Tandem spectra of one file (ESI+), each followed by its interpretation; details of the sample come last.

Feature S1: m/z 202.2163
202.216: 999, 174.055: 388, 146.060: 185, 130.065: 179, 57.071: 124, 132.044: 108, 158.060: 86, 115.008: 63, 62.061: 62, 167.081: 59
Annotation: Ion formula probably C12H28NO+. Eluted at 19.2 min.

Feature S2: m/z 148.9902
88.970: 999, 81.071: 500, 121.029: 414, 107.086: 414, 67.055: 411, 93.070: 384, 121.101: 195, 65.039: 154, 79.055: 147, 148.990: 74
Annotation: Precursor loses C2H4O2 to 88.970. Eluted at 22.5 min.

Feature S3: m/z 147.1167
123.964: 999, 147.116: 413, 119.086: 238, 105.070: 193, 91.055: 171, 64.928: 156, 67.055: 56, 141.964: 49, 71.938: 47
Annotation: Ion formula probably C11H15+. Some main peaks are unassigned, so the spectrum may be mixed. Eluted at 21.3 min.

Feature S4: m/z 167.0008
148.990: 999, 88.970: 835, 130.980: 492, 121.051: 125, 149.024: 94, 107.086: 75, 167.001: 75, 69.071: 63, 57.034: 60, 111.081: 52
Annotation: Likely formula C4H6O5S ([M+H]+, ion C4H7O5S+). Eluted at 22.4 min.
Fragment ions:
  57.034: C3H5O+ loss of CH2O4S
  88.970: C2HO2S+ loss of C2H6O3
  130.980: C4H3O3S+ loss of 2 H2O
  148.990: C4H5O4S+ loss of H2O
  167.001: C4H7O5S+ precursor
Structure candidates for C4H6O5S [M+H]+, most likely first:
  18% thiodiacetic acid sulfoxide, O=C(O)CS(=O)CC(=O)O
  82% something else

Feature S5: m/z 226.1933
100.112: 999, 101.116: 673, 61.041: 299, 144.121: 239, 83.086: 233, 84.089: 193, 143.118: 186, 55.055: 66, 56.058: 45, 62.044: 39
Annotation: Small ions: 100.112 C6H14N+, 83.086 C6H11+. Eluted at 23.3 min.

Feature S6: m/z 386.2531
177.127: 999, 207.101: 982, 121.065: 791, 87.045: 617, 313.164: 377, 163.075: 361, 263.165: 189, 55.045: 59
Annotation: Likely Cc1cc(CCC(=O)OCCOCCOCCO)cc(C(C)(C)C)c1O (C20H32O6, [M+NH4]+). Likely class: Benzene and substituted derivatives. Eluted at 23.9 min.
Fragment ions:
  87.045: C4H7O2+
  121.065: C8H9O+
  163.075: C10H11O2+
  177.127: C12H17O+
  207.101: C12H15O3+ loss of C8H21NO3
Structure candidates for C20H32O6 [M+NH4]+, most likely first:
  80% Cc1cc(CCC(=O)OCCOCCOCCO)cc(C(C)(C)C)c1O
  20% something else

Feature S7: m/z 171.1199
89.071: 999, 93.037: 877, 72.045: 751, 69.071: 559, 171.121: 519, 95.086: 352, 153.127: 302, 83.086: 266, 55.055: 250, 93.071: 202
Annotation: Composition C10H19S+; not identified further. Eluted at 21.6 min.

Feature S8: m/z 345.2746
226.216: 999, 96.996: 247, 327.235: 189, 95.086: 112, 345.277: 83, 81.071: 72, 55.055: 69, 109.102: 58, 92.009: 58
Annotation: Small ions: 109.102 C8H13+, 95.086 C7H11+. Eluted at 22.8 min.

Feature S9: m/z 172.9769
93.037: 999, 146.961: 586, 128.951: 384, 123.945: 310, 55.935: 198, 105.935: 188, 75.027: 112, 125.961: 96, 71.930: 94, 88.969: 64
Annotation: Likely inorganic or metal-containing ion. Eluted at 19.3 min.

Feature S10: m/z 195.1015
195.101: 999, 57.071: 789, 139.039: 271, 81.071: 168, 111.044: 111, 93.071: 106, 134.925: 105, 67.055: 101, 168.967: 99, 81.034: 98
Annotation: Likely formula C11H14O3 ([M+H]+, ion C11H15O3+). Eluted at 22.0 min.
Fragment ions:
  57.071: C4H9+ loss of C7H6O3
  67.055: C5H7+ loss of C6H8O3
  81.034: C5H5O+ loss of C6H10O2
  81.071: C6H9+ loss of C5H6O3
  93.071: C7H9+ loss of C4H6O3
  111.044: C6H7O2+ loss of C5H8O
  139.039: C7H7O3+ loss of C4H8
  195.101: C11H15O3+ precursor

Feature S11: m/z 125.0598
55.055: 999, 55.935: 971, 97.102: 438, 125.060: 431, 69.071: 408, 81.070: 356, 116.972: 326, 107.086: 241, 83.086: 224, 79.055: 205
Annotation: Ion formula probably C7H9O2+. Eluted at 21.8 min.
Fragment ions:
  55.055: C4H7+ loss of C3H2O2
  69.071: C5H9+ loss of C2O2
  79.055: C6H7+ loss of CH2O2
  81.070: C6H9+ loss of CO2
  125.060: C7H9O2+ precursor

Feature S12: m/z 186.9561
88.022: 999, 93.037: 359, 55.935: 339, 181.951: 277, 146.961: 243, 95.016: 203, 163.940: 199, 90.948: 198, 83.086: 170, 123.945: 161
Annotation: Likely inorganic or metal-containing ion. A better scan would help confirm this. Eluted at 18.4 min.

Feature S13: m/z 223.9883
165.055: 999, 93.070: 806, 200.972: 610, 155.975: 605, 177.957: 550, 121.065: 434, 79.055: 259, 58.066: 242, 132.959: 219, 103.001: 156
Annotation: Likely inorganic or metal-containing ion. A better scan would help confirm this. Eluted at 20.1 min.

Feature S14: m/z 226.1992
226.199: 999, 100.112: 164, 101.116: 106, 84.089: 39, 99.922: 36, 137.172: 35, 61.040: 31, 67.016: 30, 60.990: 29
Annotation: Composition C13H25N2O+; not identified further. The selected precursor is its M+1 isotope peak. Eluted at 23.1 min.

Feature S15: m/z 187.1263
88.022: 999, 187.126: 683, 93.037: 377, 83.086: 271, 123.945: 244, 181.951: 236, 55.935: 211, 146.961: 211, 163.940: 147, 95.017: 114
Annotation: Ion formula probably C9H19N2S+. The call may need more than this one scan. Eluted at 18.4 min.

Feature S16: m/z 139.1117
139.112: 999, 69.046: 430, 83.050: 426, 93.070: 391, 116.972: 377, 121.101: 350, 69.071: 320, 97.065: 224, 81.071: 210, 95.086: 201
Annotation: Composition C9H15O+; not identified further. Eluted at 18.6 min.
Fragment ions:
  69.071: C5H9+ loss of C4H6O
  81.071: C6H9+ loss of C3H6O
  83.050: C5H7O+ loss of C4H8
  93.070: C7H9+ loss of C2H6O
  95.086: C7H11+ loss of C2H4O
  97.065: C6H9O+ loss of C3H6
  121.101: C9H13+ loss of H2O
  139.112: C9H15O+ precursor
Structure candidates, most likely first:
  14% 2,4-Nonadienal, CCCCC=CC=CC=O as [M+H]+
  3% -Nonanolactone, CCCCCC1CCC(=O)O1 as [M+H-H2O]+
  3% 7-methylocta-1,6-dien-3-one, C=CC(=O)CCC=C(C)C as [M+H]+
  80% something else

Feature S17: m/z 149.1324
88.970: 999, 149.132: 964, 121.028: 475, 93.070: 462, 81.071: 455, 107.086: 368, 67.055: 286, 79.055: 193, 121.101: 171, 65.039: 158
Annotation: Composition C11H17+; not identified further. Eluted at 22.5 min.
Fragment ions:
  65.039: C5H5+ loss of C6H12
  67.055: C5H7+ loss of C6H10
  79.055: C6H7+ loss of C5H10
  81.071: C6H9+ loss of C5H8
  93.070: C7H9+ loss of C4H8
  107.086: C8H11+ loss of C3H6
  121.101: C9H13+ loss of C2H4
  149.132: C11H17+ precursor

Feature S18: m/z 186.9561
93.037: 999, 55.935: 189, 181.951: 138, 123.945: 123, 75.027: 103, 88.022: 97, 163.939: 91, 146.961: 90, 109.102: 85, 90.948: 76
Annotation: Likely inorganic or metal-containing ion. A better scan would help confirm this. Eluted at 22.1 min.

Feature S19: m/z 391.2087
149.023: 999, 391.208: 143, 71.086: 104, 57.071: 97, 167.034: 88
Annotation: Likely Cc1cc(CCC(=O)OCCOCCOCCO)cc(C(C)(C)C)c1O (C20H32O6, [M+Na]+). Likely class: Benzene and substituted derivatives. This ion alone may not settle the call. Eluted at 23.9 min.
Fragment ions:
  57.071: C4H9+
  71.086: C5H11+
  149.023: C8H5O3+
  167.034: C8H7O4+
  391.208: C20H32NaO6+ precursor

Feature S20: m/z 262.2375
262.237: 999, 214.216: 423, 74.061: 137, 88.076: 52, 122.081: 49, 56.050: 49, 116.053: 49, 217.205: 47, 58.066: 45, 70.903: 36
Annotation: [M+H]+ of C14H31NO3; a weak lead is N,N-bis(2-hydroxyethyl)decan-1-amine oxide, CCCCCCCCCC[N+]([O-])(CCO)CCO or something close to it. Eluted at 19.8 min.
Fragment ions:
  56.050: C3H6N+
  58.066: C3H8N+
  74.061: C3H8NO+ loss of C11H24O2
  88.076: C4H10NO+ loss of C10H22O2
  122.081: C4H12NO3+ loss of C10H20
  214.216: C13H28NO+ loss of CH4O2
  262.237: C14H32NO3+ precursor
Structure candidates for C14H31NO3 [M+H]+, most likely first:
  63% N,N-bis(2-hydroxyethyl)decan-1-amine oxide, CCCCCCCCCC[N+]([O-])(CCO)CCO
  37% something else

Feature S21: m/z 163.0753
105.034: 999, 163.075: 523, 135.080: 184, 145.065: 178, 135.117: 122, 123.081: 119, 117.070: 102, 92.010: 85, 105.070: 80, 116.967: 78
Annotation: [M+H]+ of C10H10O2; best candidate, uncertain: Benzoylacetone, CC(=O)CC(=O)c1ccccc1. Eluted at 19.4 min.
Fragment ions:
  105.034: C7H5O+ loss of C3H6O
  105.070: C8H9+ loss of C2H2O2
  117.070: C9H9+ loss of CH2O2
  135.080: C9H11O+ loss of CO
  145.065: C10H9O+ loss of H2O
  163.075: C10H11O2+ precursor
Structure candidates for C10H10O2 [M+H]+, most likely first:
  67% Benzoylacetone, CC(=O)CC(=O)c1ccccc1
  14% Allyl benzoate, C=CCOC(=O)c1ccccc1
  19% something else

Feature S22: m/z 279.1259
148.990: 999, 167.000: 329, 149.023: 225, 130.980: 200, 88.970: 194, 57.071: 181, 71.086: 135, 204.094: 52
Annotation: Likely formula C12H22O5S ([M+H]+, ion C12H23O5S+). Eluted at 22.4 min.
Fragment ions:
  57.071: C4H9+
  71.086: C5H11+
  88.970: C2HO2S+ loss of C10H22O3
  130.980: C4H3O3S+ loss of C8H20O2
  148.990: C4H5O4S+ loss of C8H18O
Structure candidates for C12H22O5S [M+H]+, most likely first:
  17% CC(C)(C)OC(=O)CS(=O)CC(=O)OC(C)(C)C
  83% something else

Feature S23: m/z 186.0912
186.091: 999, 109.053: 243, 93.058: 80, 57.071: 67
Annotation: [M+H]+ of C12H11NO; a weak lead is 4-Hydroxydiphenylamine, Oc1ccc(Nc2ccccc2)cc1 or something close to it. Eluted at 20.0 min.
Fragment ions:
  93.058: C6H7N+•
  109.053: C6H7NO+•
  186.091: C12H12NO+ precursor
Structure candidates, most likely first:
  44% 4-Hydroxydiphenylamine, Oc1ccc(Nc2ccccc2)cc1 as [M+H]+
  25% 3-hydroxydiphenylamine, Oc1cccc(Nc2ccccc2)c1 as [M+H]+
  5% 4-methyl-1-phenoxypyridin-1-ium, Cc1cc[n+](Oc2ccccc2)cc1 as [M]+
  26% something else

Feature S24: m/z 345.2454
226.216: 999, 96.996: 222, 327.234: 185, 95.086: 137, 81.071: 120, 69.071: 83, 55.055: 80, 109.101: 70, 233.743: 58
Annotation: Small ions: 109.101 C8H13+, 95.086 C7H11+, 81.071 C6H9+. Eluted at 22.8 min.

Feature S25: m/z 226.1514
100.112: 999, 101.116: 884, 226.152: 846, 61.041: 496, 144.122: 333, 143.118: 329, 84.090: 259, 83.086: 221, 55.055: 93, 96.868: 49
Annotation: Small ions: 143.118 C7H15N2O+, 100.112 C6H14N+, 83.086 C6H11+. Eluted at 23.2 min.

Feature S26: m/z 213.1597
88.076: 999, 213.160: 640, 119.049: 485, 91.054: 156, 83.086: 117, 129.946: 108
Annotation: Likely formula C11H20N2O2 ([M+H]+, ion C11H21N2O2+). Eluted at 21.3 min.
Fragment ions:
  83.086: C6H11+ loss of C5H10N2O2
  88.076: C4H10NO+ loss of C7H11NO
  91.054: C7H7+ loss of C4H14N2O2
  213.160: C11H21N2O2+ precursor

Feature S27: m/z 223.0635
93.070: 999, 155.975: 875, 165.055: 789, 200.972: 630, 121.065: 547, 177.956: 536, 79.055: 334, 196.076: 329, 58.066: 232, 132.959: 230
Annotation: Small ions: 121.065 C8H9O+, 93.070 C7H9+, 79.055 C6H7+. Eluted at 22.4 min.

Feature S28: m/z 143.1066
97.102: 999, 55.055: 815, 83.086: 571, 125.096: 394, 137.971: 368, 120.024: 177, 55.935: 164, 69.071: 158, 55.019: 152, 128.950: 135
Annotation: [M+H]+ of C8H14O2; best candidate, uncertain: gamma-Octanolactone, CCCCC1CCC(=O)O1. Likely class: Lactones. Eluted at 21.6 min.
Fragment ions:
  55.019: C3H3O+ loss of C5H12O
  55.055: C4H7+ loss of C4H8O2
  69.071: C5H9+ loss of C3H6O2
  83.086: C6H11+ loss of C2H4O2
  97.102: C7H13+ loss of CH2O2
  125.096: C8H13O+ loss of H2O
Structure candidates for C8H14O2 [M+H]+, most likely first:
  51% gamma-Octanolactone, CCCCC1CCC(=O)O1
  17% CCCC1CCCC(=O)O1
  32% something else

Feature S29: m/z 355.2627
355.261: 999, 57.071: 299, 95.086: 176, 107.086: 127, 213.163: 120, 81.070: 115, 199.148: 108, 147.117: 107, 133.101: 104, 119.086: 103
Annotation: Small ions: 147.117 C11H15+, 119.086 C9H11+, 107.086 C8H11+, 95.086 C7H11+, 81.070 C6H9+. Eluted at 23.6 min.

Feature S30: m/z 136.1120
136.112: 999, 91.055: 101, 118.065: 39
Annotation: Composition C9H14N+; not identified further. A better scan would help confirm this. Eluted at 23.3 min.
Fragment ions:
  91.055: C7H7+ loss of C2H7N
  136.112: C9H14N+ precursor

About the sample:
Acquired on: Q Exactive
Run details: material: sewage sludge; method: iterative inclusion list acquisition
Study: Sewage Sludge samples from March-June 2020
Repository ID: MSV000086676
